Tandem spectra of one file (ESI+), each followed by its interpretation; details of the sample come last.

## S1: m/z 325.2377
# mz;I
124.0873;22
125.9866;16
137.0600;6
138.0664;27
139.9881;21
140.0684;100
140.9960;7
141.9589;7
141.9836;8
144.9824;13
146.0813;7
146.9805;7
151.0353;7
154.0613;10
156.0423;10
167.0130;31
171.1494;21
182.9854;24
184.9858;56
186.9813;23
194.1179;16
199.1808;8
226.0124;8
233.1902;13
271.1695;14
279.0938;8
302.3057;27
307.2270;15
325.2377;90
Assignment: Composition C19H33O4+; not identified further. This scan alone may not settle the call. Some main peaks are unassigned, so the spectrum may be mixed.

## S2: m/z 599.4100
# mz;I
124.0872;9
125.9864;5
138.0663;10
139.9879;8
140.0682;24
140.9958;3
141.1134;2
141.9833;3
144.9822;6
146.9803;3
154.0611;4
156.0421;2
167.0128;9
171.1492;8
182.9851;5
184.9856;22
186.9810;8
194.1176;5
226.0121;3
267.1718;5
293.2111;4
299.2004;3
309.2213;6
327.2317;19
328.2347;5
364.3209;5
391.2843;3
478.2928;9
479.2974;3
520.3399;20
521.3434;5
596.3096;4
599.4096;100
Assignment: Ion formula probably C40H55O4+. This scan alone may not settle the call.

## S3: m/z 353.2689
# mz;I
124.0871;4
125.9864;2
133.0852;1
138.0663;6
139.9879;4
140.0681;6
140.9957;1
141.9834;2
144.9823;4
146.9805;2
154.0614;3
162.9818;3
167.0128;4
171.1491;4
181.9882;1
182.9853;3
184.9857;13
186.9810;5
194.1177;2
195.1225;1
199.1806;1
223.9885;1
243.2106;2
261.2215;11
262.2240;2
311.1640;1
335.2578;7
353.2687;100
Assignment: Ion formula probably C21H37O4+.

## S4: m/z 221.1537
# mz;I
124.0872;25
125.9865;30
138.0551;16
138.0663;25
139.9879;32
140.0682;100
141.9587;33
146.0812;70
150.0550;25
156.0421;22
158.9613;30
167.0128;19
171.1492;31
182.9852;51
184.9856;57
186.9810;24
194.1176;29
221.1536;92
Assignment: Composition C14H21O2+; not identified further. This scan alone may not settle the call. Some main peaks are unassigned, so the spectrum may be mixed.

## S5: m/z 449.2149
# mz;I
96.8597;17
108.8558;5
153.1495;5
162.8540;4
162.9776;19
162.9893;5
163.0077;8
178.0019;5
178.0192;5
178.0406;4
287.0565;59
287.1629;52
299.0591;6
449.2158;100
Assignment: Ion formula probably C22H34NaO8+.

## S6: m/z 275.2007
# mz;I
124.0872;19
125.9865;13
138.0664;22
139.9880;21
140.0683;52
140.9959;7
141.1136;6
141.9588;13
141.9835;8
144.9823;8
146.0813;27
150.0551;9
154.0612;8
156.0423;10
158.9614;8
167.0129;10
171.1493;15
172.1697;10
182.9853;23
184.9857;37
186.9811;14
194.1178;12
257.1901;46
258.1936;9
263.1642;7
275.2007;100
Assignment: Composition C18H27O2+; not identified further. This scan alone may not settle the call. Some main peaks are unassigned, so the spectrum may be mixed.

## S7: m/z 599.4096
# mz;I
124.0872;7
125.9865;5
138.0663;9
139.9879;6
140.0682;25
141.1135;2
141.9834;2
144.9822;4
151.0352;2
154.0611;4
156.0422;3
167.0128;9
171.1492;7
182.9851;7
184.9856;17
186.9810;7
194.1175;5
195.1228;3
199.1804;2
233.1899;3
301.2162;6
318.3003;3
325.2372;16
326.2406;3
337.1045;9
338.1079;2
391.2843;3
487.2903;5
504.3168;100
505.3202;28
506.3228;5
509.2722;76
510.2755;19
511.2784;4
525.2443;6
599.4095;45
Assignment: Composition C40H55O4+; not identified further. This scan alone may not settle the call. Some main peaks are unassigned, so the spectrum may be mixed.

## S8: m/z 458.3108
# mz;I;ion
62.0526;23;
69.0346;24;C4H5O+
69.9657;23;
81.0349;28;C5H5O+
81.0709;45;C6H9+
85.0296;100;C4H5O2+
93.0706;38;C7H9+
95.0863;56;C7H11+
96.8618;52;
127.0395;44;C6H7O3+
151.8739;25;
164.9718;21;
180.0867;55;C6H14NO5+
364.9034;24;
369.2431;28;C24H33O3+ (loss of H11NO4)
387.2534;50;C24H35O4+ (loss of H9NO3)
405.2635;41;
Assignment: Ion formula probably C24H44NO7+. Confidence 0.62.
Chance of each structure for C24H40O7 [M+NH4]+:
2-(4-dodecoxyphenoxy)-6-(hydroxymethyl)oxane-3,4,5-triol, CCCCCCCCCCCCOc1ccc(OC2OC(CO)C(O)C(O)C2O)cc1, p=0.13
something else, p=0.87

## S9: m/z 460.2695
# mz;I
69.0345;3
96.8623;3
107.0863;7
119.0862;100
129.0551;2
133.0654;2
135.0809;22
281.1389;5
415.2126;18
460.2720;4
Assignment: Neutral losses: C2H7N to 415.2126. Formula candidates: C26H38NO6+ (95% of fragment height). Under C26H38NO6+: fragments: 415.2126 C24H31O6+, 281.1389 C15H21O5+, 135.0809 C9H11O+, 119.0862 C9H11+, 107.0863 C8H11+.

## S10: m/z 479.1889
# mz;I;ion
62.0176;7;
73.0295;33;C3H5O2+
75.0420;5;
80.0554;10;
87.0449;15;C4H7O2+
89.0606;91;C4H9O2+
96.8581;5;
96.8634;9;
102.0683;11;
133.0862;47;C6H13O3+
153.1496;12;
162.9726;12;
162.9871;19;
163.0020;6;C6H4NaO4+
177.1133;13;C8H17O4+
199.1260;12;
221.1394;17;C10H21O5+
245.0656;8;C8H14NaO7+
265.1653;6;C12H25O6+
267.1506;5;
287.2619;6;
289.0535;74;C9H14NaO9+
300.1806;10;
383.2946;6;
435.2040;9;
469.0323;11;
479.1904;100;precursor
Assignment: Ion formula probably C22H32NaO10+. Confidence 0.55.

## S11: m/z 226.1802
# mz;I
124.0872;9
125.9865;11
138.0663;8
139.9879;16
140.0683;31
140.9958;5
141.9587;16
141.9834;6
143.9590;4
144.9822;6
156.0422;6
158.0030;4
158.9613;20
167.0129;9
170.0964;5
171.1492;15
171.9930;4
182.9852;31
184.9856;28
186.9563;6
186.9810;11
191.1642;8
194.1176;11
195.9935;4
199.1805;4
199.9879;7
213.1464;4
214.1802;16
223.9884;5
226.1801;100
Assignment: Ion formula probably C13H24NO2+. Some main peaks are unassigned, so the spectrum may be mixed.

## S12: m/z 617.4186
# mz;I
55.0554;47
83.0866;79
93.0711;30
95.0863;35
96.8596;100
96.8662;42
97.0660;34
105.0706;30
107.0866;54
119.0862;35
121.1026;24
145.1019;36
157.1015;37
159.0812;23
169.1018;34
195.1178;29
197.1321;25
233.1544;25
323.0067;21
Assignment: By mass alone: 169.1018 C13H13+, 157.1015 C12H13+, 145.1019 C11H13+, 121.1026 C9H13+, 119.0862 C9H11+, 107.0866 C8H11+, 105.0706 C8H9+, 97.0660 C6H9O+, 95.0863 C7H11+, 93.0711 C7H9+, 83.0866 C6H11+.

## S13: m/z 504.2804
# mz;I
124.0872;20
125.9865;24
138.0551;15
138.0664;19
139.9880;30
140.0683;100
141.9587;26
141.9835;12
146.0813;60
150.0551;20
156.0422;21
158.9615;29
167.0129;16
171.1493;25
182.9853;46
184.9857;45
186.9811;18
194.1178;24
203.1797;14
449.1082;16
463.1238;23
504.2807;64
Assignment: Composition C24H42NO10+; not identified further. This scan alone may not settle the call. Some main peaks are unassigned, so the spectrum may be mixed.

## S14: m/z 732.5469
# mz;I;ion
62.0177;3;
87.0453;12;C4H7O2+
89.0607;100;C4H9O2+
96.8607;6;
133.0865;42;C6H13O3+
153.1456;4;
162.9809;10;
171.1619;2;
177.1136;8;C8H17O4+
264.2526;2;
300.1804;3;
326.2225;2;
408.4354;2;
412.1624;2;
468.9938;4;
547.3345;15;C24H51O13+
651.9489;4;
732.5510;2;precursor
Assignment: Tentatively CCCCCCCCCCCCOCCOCCOCCOCCOCCOCCOCCOCCOCCOCCOCCOCCO or a related isomer (C36H74O13, [M+NH4]+). Likely class: Organooxygen compounds. Confidence 0.56.
Chance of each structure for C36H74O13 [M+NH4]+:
CCCCCCCCCCCCOCCOCCOCCOCCOCCOCCOCCOCCOCCOCCOCCOCCO, p=0.56
CCCCCCCCCCCCC(O)COCCOCCOCCOCCOCCOCCOCCOCCOCCOCCOCCO, p=0.03
something else, p=0.41

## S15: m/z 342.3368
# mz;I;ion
57.0711;4;
71.0868;3;
85.1024;2;
162.9852;3;
283.2642;100;C18H35O2+ (loss of C3H9N)
342.3380;69;precursor
Assignment: Likely hexadecanoylcholine, CCCCCCCCCCCCCCCC(=O)OCC[N+](C)(C)C or a close isomer (C21H44NO2, [M]+). Likely class: Organonitrogen compounds. Confidence 0.71.
Chance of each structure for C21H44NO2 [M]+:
hexadecanoylcholine, CCCCCCCCCCCCCCCC(=O)OCC[N+](C)(C)C, p=0.71
something else, p=0.29

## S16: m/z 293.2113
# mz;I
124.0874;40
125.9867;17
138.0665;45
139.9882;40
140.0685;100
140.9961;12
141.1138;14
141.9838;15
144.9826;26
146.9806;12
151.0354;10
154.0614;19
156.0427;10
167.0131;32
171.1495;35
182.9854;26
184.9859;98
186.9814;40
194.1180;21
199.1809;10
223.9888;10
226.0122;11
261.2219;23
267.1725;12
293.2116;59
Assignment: Composition C18H29O3+; not identified further. This scan alone may not settle the call. Some main peaks are unassigned, so the spectrum may be mixed.
